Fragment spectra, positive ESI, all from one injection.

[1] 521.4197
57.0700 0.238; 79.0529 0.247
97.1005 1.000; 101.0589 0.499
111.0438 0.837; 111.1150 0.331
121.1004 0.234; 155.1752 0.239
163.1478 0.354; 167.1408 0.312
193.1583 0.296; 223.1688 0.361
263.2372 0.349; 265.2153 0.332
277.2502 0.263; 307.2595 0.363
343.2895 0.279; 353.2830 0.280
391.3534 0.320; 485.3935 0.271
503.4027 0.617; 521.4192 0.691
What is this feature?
Ion formula probably C32H57O5+.

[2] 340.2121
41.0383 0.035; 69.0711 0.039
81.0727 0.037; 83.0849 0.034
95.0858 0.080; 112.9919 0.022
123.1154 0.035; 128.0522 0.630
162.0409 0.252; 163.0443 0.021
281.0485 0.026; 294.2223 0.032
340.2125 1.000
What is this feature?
Low-mass fragments fit 95.0858 C7H11+, 83.0849 C6H11+, 41.0383 C3H5+.

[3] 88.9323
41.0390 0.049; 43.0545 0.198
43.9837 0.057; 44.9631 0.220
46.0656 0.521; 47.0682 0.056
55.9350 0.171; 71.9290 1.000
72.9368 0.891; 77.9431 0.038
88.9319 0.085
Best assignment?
Likely iron adduct ion: FeHO2+. (p = 0.97).

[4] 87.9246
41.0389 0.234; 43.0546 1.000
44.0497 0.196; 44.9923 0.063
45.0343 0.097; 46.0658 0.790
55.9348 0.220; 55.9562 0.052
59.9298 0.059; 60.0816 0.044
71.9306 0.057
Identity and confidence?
Not annotated.

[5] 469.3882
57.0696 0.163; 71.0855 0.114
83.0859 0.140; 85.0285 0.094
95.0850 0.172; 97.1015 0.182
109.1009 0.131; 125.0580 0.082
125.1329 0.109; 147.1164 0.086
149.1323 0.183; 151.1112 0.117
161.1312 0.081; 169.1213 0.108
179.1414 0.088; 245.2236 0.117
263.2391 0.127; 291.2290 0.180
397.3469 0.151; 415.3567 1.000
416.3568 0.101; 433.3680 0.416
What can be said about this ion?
Ion formula probably C28H53O5+. (p = 0.71).
Peak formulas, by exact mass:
57.0696 = C4H9+
71.0855 = C5H11+
83.0859 = C6H11+
85.0285 = C4H5O2+
95.0850 = C7H11+
97.1015 = C7H13+
109.1009 = C8H13+
125.1329 = C9H17+
147.1164 = C11H15+
149.1323 = C11H17+
151.1112 = C10H15O+
161.1312 = C12H17+
169.1213 = C10H17O2+
397.3469 = C28H45O+ (loss of H8O4)
415.3567 = C28H47O2+ (loss of 3 H2O)
433.3680 = C28H49O3+ (loss of 2 H2O)

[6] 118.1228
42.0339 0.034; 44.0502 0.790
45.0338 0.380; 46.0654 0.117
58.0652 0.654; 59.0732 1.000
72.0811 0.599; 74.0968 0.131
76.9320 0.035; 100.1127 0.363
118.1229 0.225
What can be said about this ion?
[M+H]+ of C6H15NO, probably N,N-Diethylethanolamine, CCN(CC)CCO. Class: Organonitrogen compounds. (p = 0.80).
Peak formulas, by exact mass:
44.0502 = C2H6N+ (loss of C4H10O)
45.0338 = C2H5O+ (loss of C4H11N)
46.0654 = C2H8N+ (loss of C4H8O)
58.0652 = C3H8N+ (loss of C3H8O)
72.0811 = C4H10N+ (loss of C2H6O)
74.0968 = C4H12N+ (loss of C2H4O)
100.1127 = C6H14N+ (loss of H2O)
118.1229 = C6H16NO+ precursor
Possible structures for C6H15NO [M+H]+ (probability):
N,N-Diethylethanolamine, CCN(CC)CCO: 0.80
not listed: 0.20

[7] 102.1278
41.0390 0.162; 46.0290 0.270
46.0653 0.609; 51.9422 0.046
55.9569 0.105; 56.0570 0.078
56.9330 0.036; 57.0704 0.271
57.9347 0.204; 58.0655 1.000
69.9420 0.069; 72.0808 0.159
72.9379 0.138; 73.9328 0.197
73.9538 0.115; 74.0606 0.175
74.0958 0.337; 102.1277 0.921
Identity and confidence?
Ion formula probably C6H16N+. This spectrum alone may not be enough to confirm it. (p = 0.73).
Peak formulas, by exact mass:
41.0390 = C3H5+ (loss of C3H11N)
46.0653 = C2H8N+ (loss of C4H8)
57.0704 = C4H9+ (loss of C2H7N)
58.0655 = C3H8N+ (loss of C3H8)
72.0808 = C4H10N+ (loss of C2H6)
74.0958 = C4H12N+ (loss of C2H4)
102.1277 = C6H16N+ precursor
Possible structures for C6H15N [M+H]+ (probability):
Triethylamine, CCN(CC)CC: 0.38
not listed: 0.62

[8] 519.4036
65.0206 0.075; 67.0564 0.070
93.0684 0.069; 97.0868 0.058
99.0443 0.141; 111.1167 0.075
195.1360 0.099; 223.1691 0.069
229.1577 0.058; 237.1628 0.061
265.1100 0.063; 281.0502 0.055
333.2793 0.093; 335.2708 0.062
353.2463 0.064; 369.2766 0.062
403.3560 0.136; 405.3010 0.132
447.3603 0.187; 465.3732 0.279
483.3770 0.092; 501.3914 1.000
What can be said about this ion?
Ion formula probably C32H55O5+. (p = 0.81).
Peak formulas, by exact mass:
99.0443 = C5H7O2+
111.1167 = C8H15+
223.1691 = C14H23O2+
229.1577 = C16H21O+
237.1628 = C18H21+
333.2793 = C22H37O2+
403.3560 = C27H47O2+
405.3010 = C25H41O4+
447.3603 = C32H47O+ (loss of H8O4)
465.3732 = C32H49O2+ (loss of 3 H2O)
501.3914 = C32H53O4+ (loss of H2O)

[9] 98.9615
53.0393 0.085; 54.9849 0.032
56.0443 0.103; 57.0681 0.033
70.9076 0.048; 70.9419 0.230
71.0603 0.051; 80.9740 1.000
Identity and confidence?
Not annotated.

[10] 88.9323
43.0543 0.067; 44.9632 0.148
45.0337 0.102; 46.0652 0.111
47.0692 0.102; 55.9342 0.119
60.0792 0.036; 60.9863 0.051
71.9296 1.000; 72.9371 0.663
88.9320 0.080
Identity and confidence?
Likely inorganic or metal-containing ion. (p = 0.80).

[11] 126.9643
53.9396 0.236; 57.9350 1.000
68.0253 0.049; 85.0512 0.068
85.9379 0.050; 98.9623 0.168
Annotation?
Likely inorganic or metal-containing ion. (p = 0.80).

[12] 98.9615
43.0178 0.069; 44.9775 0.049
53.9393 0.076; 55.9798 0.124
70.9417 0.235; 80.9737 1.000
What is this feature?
Likely inorganic or metal-containing ion. (p = 0.80).

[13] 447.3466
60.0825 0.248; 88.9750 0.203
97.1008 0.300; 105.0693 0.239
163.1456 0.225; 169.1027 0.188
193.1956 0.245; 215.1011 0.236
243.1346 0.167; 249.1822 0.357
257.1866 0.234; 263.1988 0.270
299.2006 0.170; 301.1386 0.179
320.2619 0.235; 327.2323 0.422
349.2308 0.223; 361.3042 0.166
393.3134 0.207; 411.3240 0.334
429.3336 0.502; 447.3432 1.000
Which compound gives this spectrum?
Ion formula C28H47O4+; adduct and structure open. Much of the strong signal is not assigned to this ion.

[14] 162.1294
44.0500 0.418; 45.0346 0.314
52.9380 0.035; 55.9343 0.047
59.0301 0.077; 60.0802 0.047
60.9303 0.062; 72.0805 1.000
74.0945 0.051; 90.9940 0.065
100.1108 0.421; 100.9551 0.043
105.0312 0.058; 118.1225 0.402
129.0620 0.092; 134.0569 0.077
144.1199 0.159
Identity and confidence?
Losses from the precursor: H2O to 144.1199. Low-mass fragments fit 100.1108 C6H14N+, 72.0805 C4H10N+, 44.0500 C2H6N+.

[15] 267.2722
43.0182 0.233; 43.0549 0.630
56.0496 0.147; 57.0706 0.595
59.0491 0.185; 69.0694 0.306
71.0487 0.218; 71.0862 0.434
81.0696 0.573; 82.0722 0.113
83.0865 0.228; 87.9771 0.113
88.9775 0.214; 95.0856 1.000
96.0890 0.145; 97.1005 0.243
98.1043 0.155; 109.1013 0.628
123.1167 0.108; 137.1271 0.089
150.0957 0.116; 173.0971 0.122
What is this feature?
Low-mass fragments fit 59.0491 C3H7O+, 57.0706 C4H9+, 56.0496 C3H6N+, 43.0549 C3H7+, 43.0182 C2H3O+.

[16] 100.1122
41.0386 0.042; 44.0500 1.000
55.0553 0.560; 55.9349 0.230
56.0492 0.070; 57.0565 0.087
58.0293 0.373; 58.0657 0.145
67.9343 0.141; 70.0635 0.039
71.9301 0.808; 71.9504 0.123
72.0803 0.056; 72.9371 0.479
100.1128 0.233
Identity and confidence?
C6H14N+; most likely C6H13N as [M+H]+. No structure assigned.

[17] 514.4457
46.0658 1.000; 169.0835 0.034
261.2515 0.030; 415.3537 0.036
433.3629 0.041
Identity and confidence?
Low-mass fragments fit 46.0658 C2H8N+. Formula candidates: C30H60NO5+ (score 0.27, explains 35%).

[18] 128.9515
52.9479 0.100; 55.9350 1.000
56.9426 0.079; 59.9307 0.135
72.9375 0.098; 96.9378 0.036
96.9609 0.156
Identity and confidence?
Likely inorganic or metal-containing ion. (p = 0.80).

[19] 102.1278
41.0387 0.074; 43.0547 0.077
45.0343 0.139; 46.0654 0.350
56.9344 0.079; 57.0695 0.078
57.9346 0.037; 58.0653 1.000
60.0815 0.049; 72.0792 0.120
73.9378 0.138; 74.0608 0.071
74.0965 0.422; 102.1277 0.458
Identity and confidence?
[M+H]+ of C6H15N, probably Triethylamine, CCN(CC)CC. Class: Organonitrogen compounds. (p = 0.79).
Peak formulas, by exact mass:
41.0387 = C3H5+ (loss of C3H11N)
43.0547 = C3H7+ (loss of C3H9N)
46.0654 = C2H8N+ (loss of C4H8)
57.0695 = C4H9+ (loss of C2H7N)
58.0653 = C3H8N+ (loss of C3H8)
60.0815 = C3H10N+ (loss of C3H6)
74.0965 = C4H12N+ (loss of C2H4)
102.1277 = C6H16N+ precursor
Possible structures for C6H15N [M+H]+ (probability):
Triethylamine, CCN(CC)CC: 0.79
not listed: 0.21

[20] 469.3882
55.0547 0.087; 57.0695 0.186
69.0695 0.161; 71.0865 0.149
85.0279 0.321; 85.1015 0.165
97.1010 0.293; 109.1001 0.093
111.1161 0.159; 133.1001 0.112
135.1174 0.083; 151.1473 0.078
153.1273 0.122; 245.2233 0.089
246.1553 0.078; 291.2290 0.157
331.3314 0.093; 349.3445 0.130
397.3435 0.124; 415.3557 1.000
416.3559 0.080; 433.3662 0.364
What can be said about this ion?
Losses from the precursor: 2 H2O to 433.3662, 3 H2O to 415.3557. Formula candidates: C28H53O5+ (score 0.77, explains 80%). Top candidate: [M+H]+ of C28H52O5. Under C28H53O5+: peaks explained: 433.3662 C28H49O3+, 415.3557 C28H47O2+, 397.3435 C28H45O+, 349.3445 C24H45O+, 153.1273 C10H17O+, 151.1473 C11H19+, 135.1174 C10H15+, 133.1001 C10H13+, 111.1161 C8H15+, 109.1001 C8H13+, 97.1010 C7H13+, 85.1015 C6H13+, 85.0279 C4H5O2+, 69.0695 C5H9+, 57.0695 C4H9+, 55.0547 C4H7+.

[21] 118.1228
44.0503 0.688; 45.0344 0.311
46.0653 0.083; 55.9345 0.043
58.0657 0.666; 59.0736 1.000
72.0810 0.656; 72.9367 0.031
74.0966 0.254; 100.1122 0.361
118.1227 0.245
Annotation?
[M+H]+ of C6H15NO, probably N,N-Diethylethanolamine, CCN(CC)CCO. (p = 0.80).
Peak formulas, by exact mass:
44.0503 = C2H6N+ (loss of C4H10O)
45.0344 = C2H5O+ (loss of C4H11N)
46.0653 = C2H8N+ (loss of C4H8O)
58.0657 = C3H8N+ (loss of C3H8O)
72.0810 = C4H10N+ (loss of C2H6O)
74.0966 = C4H12N+ (loss of C2H4O)
100.1122 = C6H14N+ (loss of H2O)
118.1227 = C6H16NO+ precursor
Possible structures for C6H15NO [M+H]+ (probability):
N,N-Diethylethanolamine, CCN(CC)CCO: 0.80
not listed: 0.20

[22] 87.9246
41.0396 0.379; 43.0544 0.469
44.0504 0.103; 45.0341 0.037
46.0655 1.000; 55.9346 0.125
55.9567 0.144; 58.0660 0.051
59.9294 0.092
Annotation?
Unassigned.

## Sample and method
Sample origin: Homo sapiens
Instrument: 6545 Q-TOF LC/MS
Study: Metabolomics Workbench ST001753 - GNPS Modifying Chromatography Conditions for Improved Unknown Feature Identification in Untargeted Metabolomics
Keywords: GNPS
